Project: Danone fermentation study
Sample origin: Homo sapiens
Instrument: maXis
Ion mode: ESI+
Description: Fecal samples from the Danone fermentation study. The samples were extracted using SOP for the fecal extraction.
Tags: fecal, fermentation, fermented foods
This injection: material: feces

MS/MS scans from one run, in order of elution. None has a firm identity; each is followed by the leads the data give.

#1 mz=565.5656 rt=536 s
81.0293 [9]
117.0891 [8]
186.1234 [5]
267.1834 [5]
281.2944 [17] "C18H37N2+"
282.2804 [100] "C18H36NO+"
283.2812 [11]
299.3054 [24] "C18H39N2O+"
300.3102 [5]
305.8803 [4]
309.3259 [17] "C20H41N2+"
310.3106 [90] "C20H40NO+"
311.3123 [19]
312.3143 [4]
327.3360 [11] "C20H43N2O+"
331.2078 [6]
380.2498 [7]
389.2498 [7]
409.2628 [4]
429.2787 [4]
438.2843 [4]
447.2985 [7]
503.3200 [4]
505.3340 [5]
563.3765 [8]
563.4200 [6]
565.5678 [69] "C36H73N2O2+ (precursor)"
Likely N-[2-(hexadecanoylamino)ethyl]octadecanamide, CCCCCCCCCCCCCCCCCC(=O)NCCNC(=O)CCCCCCCCCCCCCCC or a close isomer (C36H72N2O2, [M+H]+). Class: Fatty Acyls. This scan alone may not settle the call.
Candidates for C36H72N2O2 [M+H]+, with the chance of each: N-[2-(hexadecanoylamino)ethyl]octadecanamide, CCCCCCCCCCCCCCCCCC(=O)NCCNC(=O)CCCCCCCCCCCCCCC (0.71) | something else (0.29)

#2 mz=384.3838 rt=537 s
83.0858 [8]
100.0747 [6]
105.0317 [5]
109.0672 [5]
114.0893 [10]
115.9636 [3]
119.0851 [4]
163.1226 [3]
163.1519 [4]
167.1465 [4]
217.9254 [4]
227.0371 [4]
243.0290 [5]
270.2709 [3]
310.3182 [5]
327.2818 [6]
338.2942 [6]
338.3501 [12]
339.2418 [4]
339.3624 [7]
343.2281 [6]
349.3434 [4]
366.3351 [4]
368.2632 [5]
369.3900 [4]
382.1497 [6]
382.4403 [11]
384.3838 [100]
Best ion formula, uncertain: C24H50NO2+.

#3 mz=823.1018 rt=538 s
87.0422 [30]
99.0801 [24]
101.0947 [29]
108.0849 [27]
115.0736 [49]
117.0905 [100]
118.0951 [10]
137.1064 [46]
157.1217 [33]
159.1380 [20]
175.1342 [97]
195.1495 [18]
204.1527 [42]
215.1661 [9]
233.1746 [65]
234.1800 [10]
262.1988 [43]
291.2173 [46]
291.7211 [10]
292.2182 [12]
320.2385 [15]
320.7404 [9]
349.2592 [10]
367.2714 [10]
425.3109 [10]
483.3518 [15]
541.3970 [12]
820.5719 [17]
By mass alone: 159.1380 C9H19O2+, 137.1064 C8H13N2+.

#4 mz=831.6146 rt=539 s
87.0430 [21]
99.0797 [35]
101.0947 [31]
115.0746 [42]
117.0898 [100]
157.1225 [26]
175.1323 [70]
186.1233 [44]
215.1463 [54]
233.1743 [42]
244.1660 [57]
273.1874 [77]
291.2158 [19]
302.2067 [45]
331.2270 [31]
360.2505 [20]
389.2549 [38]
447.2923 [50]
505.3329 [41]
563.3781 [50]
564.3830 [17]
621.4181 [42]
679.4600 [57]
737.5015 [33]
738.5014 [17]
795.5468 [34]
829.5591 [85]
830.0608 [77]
By mass alone: 157.1225 C9H17O2+, 87.0430 C4H7O2+.

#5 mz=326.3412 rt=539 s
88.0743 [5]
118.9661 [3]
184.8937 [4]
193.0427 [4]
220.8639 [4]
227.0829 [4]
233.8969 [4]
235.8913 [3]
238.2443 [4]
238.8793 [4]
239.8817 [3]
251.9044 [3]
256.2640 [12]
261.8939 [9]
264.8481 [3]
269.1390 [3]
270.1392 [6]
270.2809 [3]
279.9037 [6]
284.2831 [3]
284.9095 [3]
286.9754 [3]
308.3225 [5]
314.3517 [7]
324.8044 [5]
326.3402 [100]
Best ion formula, uncertain: C21H44NO+.

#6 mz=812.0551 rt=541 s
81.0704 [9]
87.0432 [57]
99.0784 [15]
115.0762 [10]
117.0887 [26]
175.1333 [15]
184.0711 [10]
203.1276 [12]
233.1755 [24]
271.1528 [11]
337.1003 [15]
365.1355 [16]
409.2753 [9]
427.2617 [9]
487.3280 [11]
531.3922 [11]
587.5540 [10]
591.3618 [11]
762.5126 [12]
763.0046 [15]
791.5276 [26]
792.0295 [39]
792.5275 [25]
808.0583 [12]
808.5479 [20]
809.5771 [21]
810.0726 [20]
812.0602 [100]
By mass alone: 87.0432 C4H7O2+, 81.0704 C6H9+.

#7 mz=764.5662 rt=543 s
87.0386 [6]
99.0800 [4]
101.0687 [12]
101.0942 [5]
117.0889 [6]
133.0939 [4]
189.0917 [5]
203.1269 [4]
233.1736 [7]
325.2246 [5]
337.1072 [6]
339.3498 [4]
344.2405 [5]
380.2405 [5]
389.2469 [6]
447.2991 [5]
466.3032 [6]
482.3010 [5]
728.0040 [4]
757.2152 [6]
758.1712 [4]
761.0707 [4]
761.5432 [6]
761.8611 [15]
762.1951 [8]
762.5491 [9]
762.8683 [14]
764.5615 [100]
Best ion formula, uncertain: C42H79NNaO9+. Another ion of the same compound would help confirm this.

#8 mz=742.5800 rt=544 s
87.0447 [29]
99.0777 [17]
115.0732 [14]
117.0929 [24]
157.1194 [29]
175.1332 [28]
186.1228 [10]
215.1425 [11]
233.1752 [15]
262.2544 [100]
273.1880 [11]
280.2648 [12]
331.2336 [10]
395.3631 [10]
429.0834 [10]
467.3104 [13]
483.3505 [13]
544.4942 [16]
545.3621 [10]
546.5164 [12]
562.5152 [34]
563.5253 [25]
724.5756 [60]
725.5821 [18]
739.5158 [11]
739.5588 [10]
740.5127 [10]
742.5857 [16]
Best ion formula, uncertain: C42H80NO9+.

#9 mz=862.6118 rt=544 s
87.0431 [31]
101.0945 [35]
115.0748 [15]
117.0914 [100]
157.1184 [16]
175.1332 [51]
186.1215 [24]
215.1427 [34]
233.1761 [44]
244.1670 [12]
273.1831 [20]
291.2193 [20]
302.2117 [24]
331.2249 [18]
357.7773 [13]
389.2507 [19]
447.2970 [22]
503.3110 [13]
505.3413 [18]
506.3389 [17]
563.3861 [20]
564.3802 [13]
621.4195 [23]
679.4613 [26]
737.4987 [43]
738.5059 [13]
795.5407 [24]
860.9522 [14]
By mass alone: 117.0914 C6H13O2+, 87.0431 C4H7O2+.

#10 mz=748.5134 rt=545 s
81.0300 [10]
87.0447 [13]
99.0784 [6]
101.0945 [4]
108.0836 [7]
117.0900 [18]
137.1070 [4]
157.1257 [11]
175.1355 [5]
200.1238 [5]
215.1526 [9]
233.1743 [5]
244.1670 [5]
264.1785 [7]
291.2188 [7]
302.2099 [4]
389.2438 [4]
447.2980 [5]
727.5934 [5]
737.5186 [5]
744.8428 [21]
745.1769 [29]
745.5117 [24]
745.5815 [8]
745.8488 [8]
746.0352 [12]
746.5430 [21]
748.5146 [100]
By mass alone: 137.1070 C8H13N2+, 87.0447 C4H7O2+.

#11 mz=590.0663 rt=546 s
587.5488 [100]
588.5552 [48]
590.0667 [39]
Likely inorganic or metal-containing ion. This scan alone may not settle the call.

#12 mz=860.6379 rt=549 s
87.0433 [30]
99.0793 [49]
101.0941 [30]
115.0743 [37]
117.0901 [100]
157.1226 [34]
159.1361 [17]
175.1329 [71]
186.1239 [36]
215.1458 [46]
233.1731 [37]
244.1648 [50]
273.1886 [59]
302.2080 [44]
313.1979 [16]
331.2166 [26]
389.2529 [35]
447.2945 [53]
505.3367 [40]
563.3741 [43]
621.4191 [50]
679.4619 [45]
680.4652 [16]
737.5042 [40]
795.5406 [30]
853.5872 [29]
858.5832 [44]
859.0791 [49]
By mass alone: 157.1226 C9H17O2+, 87.0433 C4H7O2+.

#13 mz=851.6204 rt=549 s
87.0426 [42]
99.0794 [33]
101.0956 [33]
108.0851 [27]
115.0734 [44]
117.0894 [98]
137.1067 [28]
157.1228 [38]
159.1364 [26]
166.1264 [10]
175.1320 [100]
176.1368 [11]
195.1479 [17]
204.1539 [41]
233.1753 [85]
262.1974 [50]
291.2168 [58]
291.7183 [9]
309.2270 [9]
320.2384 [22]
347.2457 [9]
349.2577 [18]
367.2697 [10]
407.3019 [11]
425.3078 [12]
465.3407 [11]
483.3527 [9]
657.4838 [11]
By mass alone: 157.1228 C9H17O2+, 137.1067 C8H13N2+.

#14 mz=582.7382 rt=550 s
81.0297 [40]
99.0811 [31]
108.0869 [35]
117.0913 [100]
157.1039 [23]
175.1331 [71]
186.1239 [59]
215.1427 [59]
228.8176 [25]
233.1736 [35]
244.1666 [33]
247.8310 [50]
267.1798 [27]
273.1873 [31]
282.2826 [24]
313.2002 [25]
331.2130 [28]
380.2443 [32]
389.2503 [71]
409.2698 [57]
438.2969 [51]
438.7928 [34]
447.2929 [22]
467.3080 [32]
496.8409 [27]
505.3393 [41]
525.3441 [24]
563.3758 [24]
By mass alone: 117.0913 C6H13O2+, 99.0811 C6H11O+.

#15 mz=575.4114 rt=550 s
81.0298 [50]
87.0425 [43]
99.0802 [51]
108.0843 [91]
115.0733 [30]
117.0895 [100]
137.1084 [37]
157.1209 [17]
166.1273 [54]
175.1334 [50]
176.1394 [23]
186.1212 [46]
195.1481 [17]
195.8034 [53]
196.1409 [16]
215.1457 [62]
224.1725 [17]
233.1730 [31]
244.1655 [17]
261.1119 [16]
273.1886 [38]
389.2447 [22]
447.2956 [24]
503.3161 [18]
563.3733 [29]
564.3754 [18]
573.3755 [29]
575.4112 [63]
Not annotated.

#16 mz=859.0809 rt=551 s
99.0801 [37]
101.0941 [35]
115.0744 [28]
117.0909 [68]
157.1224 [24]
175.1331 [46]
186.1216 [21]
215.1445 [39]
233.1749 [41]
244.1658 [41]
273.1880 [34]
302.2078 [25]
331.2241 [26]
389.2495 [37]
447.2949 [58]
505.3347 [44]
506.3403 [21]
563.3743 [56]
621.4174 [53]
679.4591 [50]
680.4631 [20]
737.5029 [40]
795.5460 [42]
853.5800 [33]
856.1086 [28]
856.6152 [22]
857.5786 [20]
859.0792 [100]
By mass alone: 157.1224 C9H17O2+, 117.0909 C6H13O2+.

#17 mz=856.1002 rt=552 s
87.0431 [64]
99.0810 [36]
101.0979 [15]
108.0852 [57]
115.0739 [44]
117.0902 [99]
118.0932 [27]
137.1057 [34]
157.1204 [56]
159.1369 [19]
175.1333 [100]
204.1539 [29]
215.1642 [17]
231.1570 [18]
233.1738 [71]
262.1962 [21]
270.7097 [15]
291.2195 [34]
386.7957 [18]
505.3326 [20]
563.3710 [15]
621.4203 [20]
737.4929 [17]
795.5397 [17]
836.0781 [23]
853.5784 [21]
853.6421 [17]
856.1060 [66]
By mass alone: 99.0810 C6H11O+, 87.0431 C4H7O2+.

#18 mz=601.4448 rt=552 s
261.1069 [5]
317.1730 [100] "C19H25O4+"
318.1759 [37]
319.1827 [25]
320.1986 [4]
345.1969 [4]
365.1330 [8]
411.3611 [4] "C29H47O+"
598.4697 [6]
599.4404 [7]
599.4875 [7]
601.4473 [82] "C37H61O6+ (precursor)"
Best ion formula, uncertain: C37H61O6+.

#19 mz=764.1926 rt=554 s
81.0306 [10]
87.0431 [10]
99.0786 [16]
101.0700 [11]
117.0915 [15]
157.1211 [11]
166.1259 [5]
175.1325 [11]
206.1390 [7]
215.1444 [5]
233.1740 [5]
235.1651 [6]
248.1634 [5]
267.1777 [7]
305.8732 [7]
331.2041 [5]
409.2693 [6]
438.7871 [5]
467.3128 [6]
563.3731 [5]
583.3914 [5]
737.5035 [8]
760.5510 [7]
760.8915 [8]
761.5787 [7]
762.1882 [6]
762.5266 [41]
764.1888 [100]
By mass alone: 117.0915 C6H13O2+, 101.0700 C4H9N2O+, 87.0431 C4H7O2+.
